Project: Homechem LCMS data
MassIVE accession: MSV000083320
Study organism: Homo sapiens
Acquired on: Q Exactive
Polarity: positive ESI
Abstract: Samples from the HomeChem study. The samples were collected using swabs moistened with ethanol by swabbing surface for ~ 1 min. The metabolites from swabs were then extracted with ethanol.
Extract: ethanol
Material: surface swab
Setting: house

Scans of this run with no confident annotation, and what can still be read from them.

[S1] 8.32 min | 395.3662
81.0701  29 C6H9+ / 83.0857  15 C6H11+ / 91.0544  9 C7H7+ / 93.0695  9 C7H9+ / 95.0856  27 C7H11+
105.0702  13 C8H9+ / 107.0854  23 C8H11+ / 109.1012  19 C8H13+ / 111.1171  11 C8H15+ / 117.0697  12 C9H9+
119.0861  9 C9H11+ / 123.1164  6 C9H15+ / 131.0854  10 C10H11+ / 133.1009  29 C10H13+ / 135.1171  11 C10H15+
137.1330  7 C10H17+ / 145.1012  46 C11H13+ / 147.1169  30 C11H15+ / 149.1320  7 C11H17+ / 159.1165  41 C12H15+
161.1325  16 C12H17+ / 173.1327  15 C13H17+ / 187.1483  8 C14H19+ / 199.1480  17 C15H19+ / 213.1635  11 C16H21+
395.3672  100 C29H47+ precursor
ID: Likely formula C29H50O2 ([M+H-2H2O]+, ion C29H47+).

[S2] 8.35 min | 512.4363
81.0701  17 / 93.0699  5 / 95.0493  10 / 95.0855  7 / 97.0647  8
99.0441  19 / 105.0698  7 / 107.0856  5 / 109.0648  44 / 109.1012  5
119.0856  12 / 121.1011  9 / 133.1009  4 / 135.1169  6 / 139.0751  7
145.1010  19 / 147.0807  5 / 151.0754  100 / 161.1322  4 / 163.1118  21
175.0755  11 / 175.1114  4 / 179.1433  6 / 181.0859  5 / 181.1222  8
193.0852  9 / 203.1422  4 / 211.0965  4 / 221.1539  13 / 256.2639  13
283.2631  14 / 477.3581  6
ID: Fragments with one fitting formula: 163.1118 C11H15O+, 145.1010 C11H13+, 135.1169 C10H15+, 121.1011 C9H13+, 119.0856 C9H11+, 109.1012 C8H13+, 109.0648 C7H9O+, 105.0698 C8H9+, 99.0441 C5H7O2+, 97.0647 C6H9O+, 95.0855 C7H11+, 95.0493 C6H7O+, 81.0701 C6H9+.

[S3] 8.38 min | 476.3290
235.0521  31 C12H12O3P+ / 291.1144  54 C16H20O3P+ / 347.1775  100 C20H28O3P+ / 403.2390  35 C24H36O3P+ (C4H11N lost) / 459.3029  18 C28H44O3P+ (NH3 lost)
ID: [M+NH4]+ of C28H43O3P; best candidate, uncertain: bis(2,4-ditert-butylphenyl) hydrogen phosphite, CC(C)(C)c1ccc(OP(O)Oc2ccc(C(C)(C)C)cc2C(C)(C)C)c(C(C)(C)C)c1. Likely class: Benzene and substituted derivatives.
Candidates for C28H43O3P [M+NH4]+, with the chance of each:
bis(2,4-ditert-butylphenyl) hydrogen phosphite, CC(C)(C)c1ccc(OP(O)Oc2ccc(C(C)(C)C)cc2C(C)(C)C)c(C(C)(C)C)c1 0.57
something else 0.43

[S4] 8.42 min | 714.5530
79.0545  4 C6H7+ / 81.0703  5 C6H9+ / 83.0857  4 C6H11+ / 91.0543  5 C7H7+ / 93.0700  6 C7H9+
94.0652  6 C6H8N+ / 95.0857  7 C7H11+ / 121.1014  4 C9H13+ / 135.1167  4 C10H15+ / 250.2530  7 C17H32N+
262.2243  5 / 262.2530  100 C18H32N+ / 280.2630  10 C18H34NO+ / 516.4778  21 C34H62NO2+ / 518.4997  4
534.4894  12 C34H64NO3+
ID: Tentatively the lipid HexCer 34:2;O3 (C40H75NO9, [M+H]+).

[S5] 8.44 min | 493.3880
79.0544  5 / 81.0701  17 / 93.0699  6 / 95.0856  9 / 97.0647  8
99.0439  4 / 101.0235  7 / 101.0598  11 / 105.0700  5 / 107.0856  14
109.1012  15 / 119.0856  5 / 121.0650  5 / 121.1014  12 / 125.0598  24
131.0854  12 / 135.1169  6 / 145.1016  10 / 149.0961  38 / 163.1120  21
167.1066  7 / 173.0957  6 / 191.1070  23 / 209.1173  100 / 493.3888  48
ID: Tentative formulas, best first: C30H53O5+ 0.90. Assuming C30H53O5+: fragments: 209.1173 C12H17O3+, 191.1070 C12H15O2+, 173.0957 C12H13O+, 167.1066 C10H15O2+, 163.1120 C11H15O+, 149.0961 C10H13O+, 145.1016 C11H13+, 135.1169 C10H15+, 131.0854 C10H11+, 125.0598 C7H9O2+, 121.1014 C9H13+, 121.0650 C8H9O+, 119.0856 C9H11+, 109.1012 C8H13+, 107.0856 C8H11+, 105.0700 C8H9+, 101.0598 C5H9O2+, 101.0235 C4H5O3+, 99.0439 C5H7O2+, 97.0647 C6H9O+, 95.0856 C7H11+, 93.0699 C7H9+, 81.0701 C6H9+, 79.0544 C6H7+.

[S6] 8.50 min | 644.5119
79.0545  10 C6H7+ / 81.0699  29 C6H9+ / 83.0856  21 C6H11+ / 85.0644  7 C5H9O+ / 85.1012  15 C6H13+
95.0853  27 C7H11+ / 97.1009  36 C7H13+ / 98.9608  6 / 99.0438  11 C5H7O2+ / 107.0856  11 C8H11+
109.1012  100 C8H13+ / 119.0853  14 C9H11+ / 123.1171  7 C9H15+ / 125.0959  23 C8H13O+ / 155.1062  19 C9H15O2+
173.1172  29 C9H17O3+ / 173.1301  6 / 199.1318  7 / 218.8419  6 / 229.1432  23 C12H21O4+
268.0659  6 / 313.2733  29 C19H37O3+ / 353.2351  7 / 361.2404  6 / 371.2432  25 C20H35O6+
385.4261  6 / 455.3719  14 C27H51O5+ / 467.3735  51 C28H51O5+ / 609.4692  19
ID: Best ion formula, uncertain: C36H70NO8+.

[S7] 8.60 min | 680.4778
95.0856  4 C7H11+ / 108.1179  5 / 165.0912  5 / 219.0933  5 / 262.2530  5 C18H32N+
327.0788  10 C18H16O4P+ / 331.2339  5 / 383.1410  26 C22H24O4P+ / 439.2029  51 C26H32O4P+ / 495.2662  100 C30H40O4P+
551.3281  34 C34H48O4P+ / 607.3898  19 C38H56O4P+ (C4H11N lost) / 663.4523  13 C42H64O4P+ (NH3 lost)
ID: [M+NH4]+ of C42H63O4P, probably Tris(2,4-di-tert-butylphenyl)phosphate, CC(C)(C)c1ccc(OP(=O)(Oc2ccc(C(C)(C)C)cc2C(C)(C)C)Oc2ccc(C(C)(C)C)cc2C(C)(C)C)c(C(C)(C)C)c1.
Candidates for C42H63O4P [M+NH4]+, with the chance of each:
Tris(2,4-di-tert-butylphenyl)phosphate, CC(C)(C)c1ccc(OP(=O)(Oc2ccc(C(C)(C)C)cc2C(C)(C)C)Oc2ccc(C(C)(C)C)cc2C(C)(C)C)c(C(C)(C)C)c1 0.83
something else 0.17

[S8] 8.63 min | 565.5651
281.2954  17 C18H37N2+ / 282.2790  100 C18H36NO+ / 299.3059  6 C18H39N2O+ / 309.3267  25 C20H41N2+ / 310.3102  99 C20H40NO+
327.3374  6 C20H43N2O+
ID: Likely N-[2-(hexadecanoylamino)ethyl]octadecanamide, CCCCCCCCCCCCCCCCCC(=O)NCCNC(=O)CCCCCCCCCCCCCCC or a close isomer (C36H72N2O2, [M+H]+).
Candidates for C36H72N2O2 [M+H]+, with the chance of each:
N-[2-(hexadecanoylamino)ethyl]octadecanamide, CCCCCCCCCCCCCCCCCC(=O)NCCNC(=O)CCCCCCCCCCCCCCC 0.73
something else 0.27

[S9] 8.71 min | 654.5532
83.0855  8 C6H11+ / 85.1012  32 C6H13+ / 87.0442  28 C4H7O2+ / 89.0599  33 / 95.0851  7 C7H11+
103.0754  100 C5H11O2+ / 131.0699  6 C6H11O3+ / 133.0859  8 / 147.1017  24 C7H15O3+ / 442.9117  7
567.2849  7 / 654.5443  17 C35H76NO9+ precursor
ID: [M+NH4]+ of C35H72O9; a weak lead is CCCCCCCCCCCCCCCCCCOCCOCCOCCOCCOCCOCCOCCOCCOC or something close to it.
Candidates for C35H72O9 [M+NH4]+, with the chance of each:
CCCCCCCCCCCCCCCCCCOCCOCCOCCOCCOCCOCCOCCOCCOC 0.39
something else 0.61

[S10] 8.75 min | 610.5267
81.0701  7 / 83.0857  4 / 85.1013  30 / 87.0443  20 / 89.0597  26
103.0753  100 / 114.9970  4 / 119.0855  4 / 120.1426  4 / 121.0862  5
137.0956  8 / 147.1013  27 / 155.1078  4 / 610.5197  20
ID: Fragments with one fitting formula: 103.0753 C5H11O2+, 89.0597 C4H9O2+, 87.0443 C4H7O2+, 85.1013 C6H13+, 81.0701 C6H9+. Commonly read as 89.0597 (polyethylene glycol unit), though other structures fit.

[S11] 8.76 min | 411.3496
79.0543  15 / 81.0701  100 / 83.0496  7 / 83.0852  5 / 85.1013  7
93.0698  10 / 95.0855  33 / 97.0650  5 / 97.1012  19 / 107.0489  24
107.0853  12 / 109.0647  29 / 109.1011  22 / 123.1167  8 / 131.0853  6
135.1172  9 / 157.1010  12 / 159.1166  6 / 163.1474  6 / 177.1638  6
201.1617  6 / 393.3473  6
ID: Fragments with one fitting formula: 163.1474 C12H19+, 159.1166 C12H15+, 157.1010 C12H13+, 135.1172 C10H15+, 131.0853 C10H11+, 123.1167 C9H15+, 109.1011 C8H13+, 109.0647 C7H9O+, 107.0853 C8H11+, 97.1012 C7H13+, 97.0650 C6H9O+, 95.0855 C7H11+, 93.0698 C7H9+, 85.1013 C6H13+, 83.0852 C6H11+, 83.0496 C5H7O+, 81.0701 C6H9+, 79.0543 C6H7+.

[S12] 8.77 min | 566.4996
83.0857  5 C6H11+ / 85.1012  22 C6H13+ / 87.0441  29 C4H7O2+ / 89.0598  30 / 103.0753  100 C5H11O2+
147.1015  28 C7H15O3+ / 229.2162  6 C14H29O2+ / 566.5003  5 C31H68NO7+ precursor
ID: Best ion formula, uncertain: C31H68NO7+. This spectrum alone may not be enough to confirm it.

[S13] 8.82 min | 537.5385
281.2950  22 C18H37N2+ / 282.2791  100 C18H36NO+ / 299.3054  10 C18H39N2O+ / 537.5356  4 C34H69N2O2+ precursor
ID: Likely N-[2-(hexadecanoylamino)ethyl]hexadecanamide, CCCCCCCCCCCCCCCC(=O)NCCNC(=O)CCCCCCCCCCCCCCC or a close isomer (C34H68N2O2, [M+H]+). Likely class: Fatty Acyls.
Candidates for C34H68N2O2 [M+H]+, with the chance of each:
N-[2-(hexadecanoylamino)ethyl]hexadecanamide, CCCCCCCCCCCCCCCC(=O)NCCNC(=O)CCCCCCCCCCCCCCC 0.73
2-hexyl-N-[2-(2-hexyldecanoylamino)ethyl]decanamide, CCCCCCCCC(CCCCCC)C(=O)NCCNC(=O)C(CCCCCC)CCCCCCCC 0.04
something else 0.23

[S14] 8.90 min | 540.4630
79.0546  6 C6H7+ / 81.0701  15 C6H9+ / 83.0493  6 C5H7O+ / 83.0855  6 C6H11+ / 85.0649  47 C5H9O+
95.0491  8 C6H7O+ / 95.0855  8 C7H11+ / 99.0441  100 C5H7O2+ / 101.0598  49 C5H9O2+ / 105.0699  21 C8H9+
107.0858  7 C8H11+ / 109.0647  11 C7H9O+ / 113.0596  44 C6H9O2+ / 114.0971  6 / 119.0856  14 C9H11+
123.0487  5 / 129.0545  14 C6H9O3+ / 133.1011  65 C10H13+ / 142.0781  12 C11H10+• / 145.1016  7 C11H13+
147.1169  18 C11H15+ / 149.0964  7 C10H13O+ / 151.0755  6 C9H11O2+ / 151.1117  24 C10H15O+ / 157.1011  13 C12H13+
163.1120  8 C11H15O+ / 165.1276  15 C11H17O+ / 166.1300  6 / 175.1117  58 C12H15O+ / 193.1224  63 C12H17O2+
211.1330  56 C12H19O3+ / 333.0728  5 / 398.7762  5 / 521.1373  6
ID: Best ion formula, uncertain: C32H62NO5+.

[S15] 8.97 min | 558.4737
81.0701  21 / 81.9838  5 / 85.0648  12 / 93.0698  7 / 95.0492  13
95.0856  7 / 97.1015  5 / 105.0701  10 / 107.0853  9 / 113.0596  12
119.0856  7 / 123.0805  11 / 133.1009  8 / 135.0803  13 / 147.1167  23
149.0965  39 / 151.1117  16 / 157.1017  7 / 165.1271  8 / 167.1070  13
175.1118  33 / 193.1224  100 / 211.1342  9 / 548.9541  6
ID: Tentative formulas, best first: C32H64NO6+ 0.87. Top candidate: [M+NH4]+ of C32H60O6. Assuming C32H64NO6+: main product ions: 193.1224 C12H17O2+, 175.1118 C12H15O+, 167.1070 C10H15O2+, 165.1271 C11H17O+, 157.1017 C12H13+, 151.1117 C10H15O+, 149.0965 C10H13O+, 147.1167 C11H15+, 135.0803 C9H11O+, 133.1009 C10H13+, 123.0805 C8H11O+, 119.0856 C9H11+, 113.0596 C6H9O2+, 107.0853 C8H11+, 105.0701 C8H9+, 97.1015 C7H13+, 95.0856 C7H11+, 95.0492 C6H7O+, 93.0698 C7H9+, 85.0648 C5H9O+, 81.0701 C6H9+.

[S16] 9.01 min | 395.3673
81.0699  39 C6H9+ / 83.0859  10 C6H11+ / 85.1012  13 C6H13+ / 91.0540  7 C7H7+ / 93.0700  8 C7H9+
95.0856  31 C7H11+ / 97.1012  13 C7H13+ / 105.0699  21 C8H9+ / 107.0857  13 C8H11+ / 109.1012  15 C8H13+
111.1165  6 C8H15+ / 117.0699  8 C9H9+ / 119.0854  10 C9H11+ / 123.1168  10 C9H15+ / 131.0850  17 C10H11+
133.1012  27 C10H13+ / 139.9567  7 / 145.1011  60 C11H13+ / 147.1169  41 C11H15+ / 149.1322  8 C11H17+
151.1487  7 C11H19+ / 157.1016  20 C12H13+ / 159.1168  43 C12H15+ / 161.1318  10 C12H17+ / 163.1476  8 C12H19+
168.0146  6 / 173.1325  14 C13H17+ / 185.1317  11 C14H17+ / 187.1480  8 C14H19+ / 201.1636  7 C15H21+
213.1640  15 C16H21+ / 241.1938  8 / 255.2106  10 C19H27+ / 325.2462  6 / 366.0101  6
395.3672  100 C29H47+ precursor
ID: Best ion formula, uncertain: C29H47+.
Candidates, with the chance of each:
Ikshusterol, CCC(CCC(C)C1CCC2C3C(O)C=C4CC(O)CCC4(C)C3CCC12C)C(C)C as [M+H-2H2O]+ 0.19
Stigmast-4-ene-3,6-diol, CCC(CCC(C)C1CCC2C3CC(O)C4=CC(O)CCC4(C)C3CCC12C)C(C)C as [M+H-2H2O]+ 0.04
CCC(CCC(C)C1CCC2C3C=CC4=CC=CCC4(C)C3CCC12C)C(C)C as [M+H]+ 0.04
something else 0.73
